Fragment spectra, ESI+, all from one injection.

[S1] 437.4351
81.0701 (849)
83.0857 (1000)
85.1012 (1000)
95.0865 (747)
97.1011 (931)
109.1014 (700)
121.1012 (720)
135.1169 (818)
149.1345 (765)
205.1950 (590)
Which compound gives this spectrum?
Formula candidates: C29H57O2+, score 0.61. If right, neutral C29H56O2, [M+H]+. Assuming C29H57O2+: fragment formulas: 205.1950 C15H25+, 109.1014 C8H13+, 97.1011 C7H13+, 95.0865 C7H11+, 85.1012 C6H13+, 83.0857 C6H11+, 81.0701 C6H9+. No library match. RT = 575 s

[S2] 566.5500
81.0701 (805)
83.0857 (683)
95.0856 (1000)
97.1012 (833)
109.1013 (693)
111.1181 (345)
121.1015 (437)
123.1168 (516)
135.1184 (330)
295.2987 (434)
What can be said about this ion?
Ion formula probably C36H72NO3+. This scan alone may not settle the call. RT = 599 s.
Peak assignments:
295.2987: C20H39O+
109.1013: C8H13+
97.1012: C7H13+
95.0856: C7H11+
83.0857: C6H11+
81.0701: C6H9+

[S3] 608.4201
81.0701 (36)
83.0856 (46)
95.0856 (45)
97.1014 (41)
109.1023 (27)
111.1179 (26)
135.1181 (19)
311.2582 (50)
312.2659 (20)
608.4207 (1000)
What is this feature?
Ion C36H60NNaO3P+, likely [M+Na]+ of C36H60NO3P; structure open. Class: Benzene and substituted derivatives. This ion alone may not settle the call. RT = 569 s.
Peak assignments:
608.4207: C36H60NNaO3P+ (precursor)
312.2659: C20H35NNa+
97.1014: C7H13+
95.0856: C7H11+
83.0856: C6H11+
81.0701: C6H9+

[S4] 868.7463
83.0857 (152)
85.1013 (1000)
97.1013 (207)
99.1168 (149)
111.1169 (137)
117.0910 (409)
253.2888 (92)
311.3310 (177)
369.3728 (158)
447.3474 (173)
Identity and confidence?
Ion C48H102NO11+, likely [M+NH4]+ of C48H98O11; structure open. RT = 596 s.
Structure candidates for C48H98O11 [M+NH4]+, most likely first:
0.18 CCCCCCCCCCCCCCCCCCOCC(C)OCC(C)OCC(C)OCC(C)OCC(C)OCC(C)OCC(C)OCC(C)OCC(C)OCC(C)O (in silico)
0.82 something else
Peak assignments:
447.3474: C28H47O4+
369.3728: C24H49O2+
311.3310: C21H43O+
253.2888: C18H37+
117.0910: C6H13O2+
111.1169: C8H15+
99.1168: C7H15+
97.1013: C7H13+
85.1013: C6H13+
83.0857: C6H11+

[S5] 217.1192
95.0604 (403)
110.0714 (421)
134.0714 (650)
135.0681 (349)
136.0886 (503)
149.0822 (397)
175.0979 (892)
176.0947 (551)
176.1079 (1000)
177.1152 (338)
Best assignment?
Small ions: 95.0604 C5H7N2+. No formula scored well. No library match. RT = 599 s

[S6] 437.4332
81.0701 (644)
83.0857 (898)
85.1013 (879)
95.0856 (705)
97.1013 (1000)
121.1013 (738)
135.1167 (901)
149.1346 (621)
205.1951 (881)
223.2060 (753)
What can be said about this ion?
Small ions: 97.1013 C7H13+, 95.0856 C7H11+, 85.1013 C6H13+, 83.0857 C6H11+, 81.0701 C6H9+. Formula candidates: C29H57O2+, score 0.13. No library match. RT = 596 s

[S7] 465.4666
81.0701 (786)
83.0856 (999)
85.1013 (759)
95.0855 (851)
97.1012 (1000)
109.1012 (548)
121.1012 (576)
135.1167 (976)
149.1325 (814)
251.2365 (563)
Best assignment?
Formula candidates: C31H61O2+, score 0.80. Assuming C31H61O2+: assigned ions: 251.2365 C17H31O+, 149.1325 C11H17+, 109.1012 C8H13+, 97.1012 C7H13+, 95.0855 C7H11+, 85.1013 C6H13+, 83.0856 C6H11+, 81.0701 C6H9+. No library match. RT = 584 s

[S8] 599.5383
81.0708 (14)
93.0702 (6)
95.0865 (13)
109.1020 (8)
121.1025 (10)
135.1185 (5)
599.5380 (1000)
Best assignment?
Ion formula probably C35H71N2O5+. This ion alone may not settle the call. RT = 592 s.
Peak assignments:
599.5380: C35H71N2O5+ (precursor)
109.1020: C8H13+
95.0865: C7H11+
93.0702: C7H9+
81.0708: C6H9+

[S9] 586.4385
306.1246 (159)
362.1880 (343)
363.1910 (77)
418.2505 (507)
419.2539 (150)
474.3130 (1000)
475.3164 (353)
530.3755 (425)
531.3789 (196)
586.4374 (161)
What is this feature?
Ion C36H61NO3P+, likely [M+H]+ of C36H60NO3P; structure open. Class: Benzene and substituted derivatives. RT = 569 s.
Structure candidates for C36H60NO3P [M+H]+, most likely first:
0.11 CCCCN(CCCC)P(=O)(Oc1ccc(C(C)(C)C)cc1C(C)(C)C)Oc1ccc(C(C)(C)C)cc1C(C)(C)C (in silico)
0.03 CC(C)(C)c1cc(C(C)(C)C)c(OP(N)(=O)Oc2c(C(C)(C)C)cc(C(C)(C)C)cc2C(C)(C)C)c(C(C)(C)C)c1 (in silico)
0.86 something else
Peak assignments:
586.4374: C36H61NO3P+ (precursor)
530.3755: C32H53NO3P+
474.3130: C28H45NO3P+
418.2505: C24H37NO3P+
362.1880: C20H29NO3P+
306.1246: C16H21NO3P+

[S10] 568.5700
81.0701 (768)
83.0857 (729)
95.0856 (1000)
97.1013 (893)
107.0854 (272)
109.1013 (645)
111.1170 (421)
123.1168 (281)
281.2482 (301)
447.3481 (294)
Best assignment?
Small ions: 111.1170 C8H15+, 109.1013 C8H13+, 107.0854 C8H11+, 97.1013 C7H13+, 95.0856 C7H11+, 83.0857 C6H11+, 81.0701 C6H9+. Formula candidates: C36H74NO3+, score 0.27. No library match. RT = 591 s

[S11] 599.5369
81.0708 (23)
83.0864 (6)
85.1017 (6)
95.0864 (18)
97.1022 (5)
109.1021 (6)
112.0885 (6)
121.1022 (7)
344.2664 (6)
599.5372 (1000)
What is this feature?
Small ions: 109.1021 C8H13+, 97.1022 C7H13+, 95.0864 C7H11+, 85.1017 C6H13+, 83.0864 C6H11+, 81.0708 C6H9+. Formula candidates: C35H71N2O5+, score 0.41; C40H71O3+, score 0.20. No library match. RT = 568 s

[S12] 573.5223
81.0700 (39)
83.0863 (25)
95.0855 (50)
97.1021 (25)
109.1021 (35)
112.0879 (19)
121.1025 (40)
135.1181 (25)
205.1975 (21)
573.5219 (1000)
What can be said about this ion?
Small ions: 109.1021 C8H13+, 97.1021 C7H13+, 95.0855 C7H11+, 83.0863 C6H11+, 81.0700 C6H9+. No formula scored well. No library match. RT = 572 s

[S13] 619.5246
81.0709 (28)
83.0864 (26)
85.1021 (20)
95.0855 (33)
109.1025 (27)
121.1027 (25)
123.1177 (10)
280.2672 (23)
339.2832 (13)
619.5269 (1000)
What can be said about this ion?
Ion formula probably C37H72NaO5+. RT = 574 s.
Peak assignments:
619.5269: C37H72NaO5+ (precursor)
95.0855: C7H11+
85.1021: C6H13+
83.0864: C6H11+
81.0709: C6H9+

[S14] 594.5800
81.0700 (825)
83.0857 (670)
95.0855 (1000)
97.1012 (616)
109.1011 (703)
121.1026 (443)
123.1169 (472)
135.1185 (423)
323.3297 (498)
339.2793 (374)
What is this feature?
Ion formula probably C38H76NO3+. This scan alone may not settle the call. RT = 572 s.
Peak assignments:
323.3297: C22H43O+
109.1011: C8H13+
97.1012: C7H13+
95.0855: C7H11+
83.0857: C6H11+
81.0700: C6H9+

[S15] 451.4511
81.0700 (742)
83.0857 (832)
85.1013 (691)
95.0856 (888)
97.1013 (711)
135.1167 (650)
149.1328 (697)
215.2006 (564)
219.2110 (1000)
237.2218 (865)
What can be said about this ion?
Ion formula probably C30H59O2+. RT = 575 s.
Peak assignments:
237.2218: C16H29O+
219.2110: C16H27+
215.2006: C13H27O2+
149.1328: C11H17+
97.1013: C7H13+
95.0856: C7H11+
85.1013: C6H13+
83.0857: C6H11+
81.0700: C6H9+

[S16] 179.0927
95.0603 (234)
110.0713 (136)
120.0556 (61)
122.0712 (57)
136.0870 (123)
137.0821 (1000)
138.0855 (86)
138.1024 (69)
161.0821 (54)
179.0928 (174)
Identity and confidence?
Ion C8H11N4O+, likely [M+H]+ of C8H10N4O; structure open. RT = 576 s.
Peak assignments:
179.0928: C8H11N4O+ (precursor)
161.0821: C8H9N4+
137.0821: C6H9N4+
136.0870: C7H10N3+
122.0712: C6H8N3+
120.0556: C6H6N3+
110.0713: C5H8N3+
95.0603: C5H7N2+

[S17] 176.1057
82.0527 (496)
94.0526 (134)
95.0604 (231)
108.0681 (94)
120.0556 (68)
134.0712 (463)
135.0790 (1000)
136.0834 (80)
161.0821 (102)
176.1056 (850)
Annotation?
Ion formula probably C11H14NO+. The call may need more than this one scan. RT = 585 s

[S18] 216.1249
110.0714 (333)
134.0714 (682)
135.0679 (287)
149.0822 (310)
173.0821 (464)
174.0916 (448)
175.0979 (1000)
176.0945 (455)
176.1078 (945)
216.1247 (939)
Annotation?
Ion formula probably C11H14N5+. The call may need more than this one scan. RT = 574 s.
Peak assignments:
216.1247: C11H14N5+ (precursor)
175.0979: C9H11N4+
173.0821: C9H9N4+
149.0822: C7H9N4+
134.0714: C7H8N3+
110.0714: C5H8N3+

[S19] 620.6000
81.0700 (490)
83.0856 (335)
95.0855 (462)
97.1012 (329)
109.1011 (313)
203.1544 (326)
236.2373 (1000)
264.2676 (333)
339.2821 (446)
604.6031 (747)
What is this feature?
Formula candidates: C40H78NO3+, score 0.86. If right, neutral C40H77NO3, [M+H]+. Assuming C40H78NO3+: fragments: 264.2676 C18H34N+, 236.2373 C16H30N+, 109.1011 C8H13+, 97.1012 C7H13+, 95.0855 C7H11+, 83.0856 C6H11+, 81.0700 C6H9+. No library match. RT = 584 s

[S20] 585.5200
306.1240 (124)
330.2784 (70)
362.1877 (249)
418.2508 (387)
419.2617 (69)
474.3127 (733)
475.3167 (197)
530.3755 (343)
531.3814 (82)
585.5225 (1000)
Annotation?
No formula scored well. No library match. RT = 573 s

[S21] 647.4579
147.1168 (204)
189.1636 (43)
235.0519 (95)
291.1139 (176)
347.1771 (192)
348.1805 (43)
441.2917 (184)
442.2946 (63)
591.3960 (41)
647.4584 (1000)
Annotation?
[M+H]+ of C42H63O3P; best candidate, uncertain: Irgafos 168, CC(C)(C)c1ccc(OP(Oc2ccc(C(C)(C)C)cc2C(C)(C)C)Oc2ccc(C(C)(C)C)cc2C(C)(C)C)c(C(C)(C)C)c1. Class: Benzene and substituted derivatives. RT = 584 s.
Structure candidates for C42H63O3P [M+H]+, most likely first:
0.60 Irgafos 168, CC(C)(C)c1ccc(OP(Oc2ccc(C(C)(C)C)cc2C(C)(C)C)Oc2ccc(C(C)(C)C)cc2C(C)(C)C)c(C(C)(C)C)c1
0.04 tris(3,5-ditert-butylphenyl) phosphite, CC(C)(C)c1cc(OP(Oc2cc(C(C)(C)C)cc(C(C)(C)C)c2)Oc2cc(C(C)(C)C)cc(C(C)(C)C)c2)cc(C(C)(C)C)c1
0.36 something else
Peak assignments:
647.4584: C42H64O3P+ (precursor)
591.3960: C38H56O3P+
347.1771: C20H28O3P+
291.1139: C16H20O3P+
235.0519: C12H12O3P+
189.1636: C14H21+
147.1168: C11H15+

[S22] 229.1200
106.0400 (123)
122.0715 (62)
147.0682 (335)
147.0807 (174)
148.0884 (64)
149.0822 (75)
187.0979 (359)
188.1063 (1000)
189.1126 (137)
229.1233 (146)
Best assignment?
Ion formula probably C11H13N6+. RT = 575 s.
Peak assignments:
188.1063: C10H12N4+•
187.0979: C10H11N4+
149.0822: C7H9N4+
122.0715: C6H8N3+
106.0400: C5H4N3+

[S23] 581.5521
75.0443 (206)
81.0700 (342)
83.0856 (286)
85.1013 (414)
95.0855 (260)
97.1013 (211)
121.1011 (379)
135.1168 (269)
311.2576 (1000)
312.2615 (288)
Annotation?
Formula candidates: C37H73O4+, score 0.87. If right, neutral C37H72O4, [M+H]+. Assuming C37H73O4+: fragments: 311.2576 C19H35O3+, 97.1013 C7H13+, 95.0855 C7H11+, 85.1013 C6H13+, 83.0856 C6H11+, 81.0700 C6H9+, 75.0443 C3H7O2+. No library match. RT = 586 s

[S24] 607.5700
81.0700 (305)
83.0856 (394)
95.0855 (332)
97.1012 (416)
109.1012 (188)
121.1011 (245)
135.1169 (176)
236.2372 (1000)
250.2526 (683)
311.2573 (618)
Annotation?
Ion formula probably C39H75O4+. This scan alone may not settle the call. RT = 578 s.
Peak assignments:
311.2573: C19H35O3+
109.1012: C8H13+
97.1012: C7H13+
95.0855: C7H11+
83.0856: C6H11+
81.0700: C6H9+

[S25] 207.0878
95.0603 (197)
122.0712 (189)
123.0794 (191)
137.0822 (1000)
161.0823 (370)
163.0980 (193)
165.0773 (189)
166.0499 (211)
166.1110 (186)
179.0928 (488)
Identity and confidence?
Ion formula probably C9H11N4O2+. RT = 600 s.
Peak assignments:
179.0928: C8H11N4O+
165.0773: C7H9N4O+
163.0980: C8H11N4+
161.0823: C8H9N4+
137.0822: C6H9N4+
123.0794: C6H9N3+•
122.0712: C6H8N3+
95.0603: C5H7N2+

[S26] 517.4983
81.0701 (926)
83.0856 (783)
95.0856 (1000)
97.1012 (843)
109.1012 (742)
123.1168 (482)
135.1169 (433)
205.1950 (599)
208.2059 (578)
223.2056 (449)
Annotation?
Small ions: 109.1012 C8H13+, 97.1012 C7H13+, 95.0856 C7H11+, 83.0856 C6H11+, 81.0701 C6H9+. Formula candidates: C35H65O2+, score 0.27. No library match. RT = 597 s

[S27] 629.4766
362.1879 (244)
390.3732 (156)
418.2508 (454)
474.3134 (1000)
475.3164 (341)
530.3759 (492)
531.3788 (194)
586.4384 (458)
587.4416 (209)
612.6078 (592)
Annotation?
No formula scored well. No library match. RT = 569 s

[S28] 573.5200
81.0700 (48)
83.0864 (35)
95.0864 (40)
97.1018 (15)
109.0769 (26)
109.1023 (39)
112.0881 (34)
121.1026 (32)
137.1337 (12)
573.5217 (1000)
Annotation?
Small ions: 109.0769 C6H9N2+, 97.1018 C7H13+, 95.0864 C7H11+, 83.0864 C6H11+, 81.0700 C6H9+. No formula scored well. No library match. RT = 596 s

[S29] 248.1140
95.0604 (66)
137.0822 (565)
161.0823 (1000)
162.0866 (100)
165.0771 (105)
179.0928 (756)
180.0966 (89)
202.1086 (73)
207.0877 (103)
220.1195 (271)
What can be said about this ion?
Ion formula probably C11H14N5O2+. RT = 593 s.
Peak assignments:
220.1195: C10H14N5O+
207.0877: C9H11N4O2+
202.1086: C10H12N5+
179.0928: C8H11N4O+
165.0771: C7H9N4O+
161.0823: C8H9N4+
137.0822: C6H9N4+
95.0604: C5H7N2+

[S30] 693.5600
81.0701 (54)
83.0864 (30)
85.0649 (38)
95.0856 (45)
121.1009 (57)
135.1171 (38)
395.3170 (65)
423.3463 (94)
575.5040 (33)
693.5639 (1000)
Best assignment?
Ion C40H78NaO7+, likely [M+Na]+ of C40H78O7; structure open. Class: Glycerolipids. This ion alone may not settle the call. RT = 585 s.
Peak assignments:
693.5639: C40H78NaO7+ (precursor)
395.3170: C24H43O4+
95.0856: C7H11+
85.0649: C5H9O+
83.0864: C6H11+
81.0701: C6H9+

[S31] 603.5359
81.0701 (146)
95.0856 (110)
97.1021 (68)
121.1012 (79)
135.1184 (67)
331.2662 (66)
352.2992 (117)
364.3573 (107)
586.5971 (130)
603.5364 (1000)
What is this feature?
Small ions: 97.1021 C7H13+, 95.0856 C7H11+, 81.0701 C6H9+. No formula scored well. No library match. RT = 598 s

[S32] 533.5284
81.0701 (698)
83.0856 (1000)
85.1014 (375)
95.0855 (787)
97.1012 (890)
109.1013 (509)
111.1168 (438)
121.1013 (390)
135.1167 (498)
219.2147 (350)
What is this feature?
Ion C36H69O2+, likely [M+H]+ of C36H68O2; structure open. RT = 573 s.
Structure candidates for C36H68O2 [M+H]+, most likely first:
0.44 [(Z)-icos-8-enyl] (Z)-hexadec-6-enoate, CCCCCCCCCC=CCCCCC(=O)OCCCCCCCC=CCCCCCCCCCCC
0.56 something else
Peak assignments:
111.1168: C8H15+
109.1013: C8H13+
97.1012: C7H13+
95.0855: C7H11+
85.1014: C6H13+
83.0856: C6H11+
81.0701: C6H9+

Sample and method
Listed for the study as a whole: Homo sapiens, Propionibacterium acnes
Acquired on: Q Exactive
Preparation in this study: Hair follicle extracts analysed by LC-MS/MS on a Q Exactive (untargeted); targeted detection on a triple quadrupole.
Study: hair follicles propimycin detection
Tags: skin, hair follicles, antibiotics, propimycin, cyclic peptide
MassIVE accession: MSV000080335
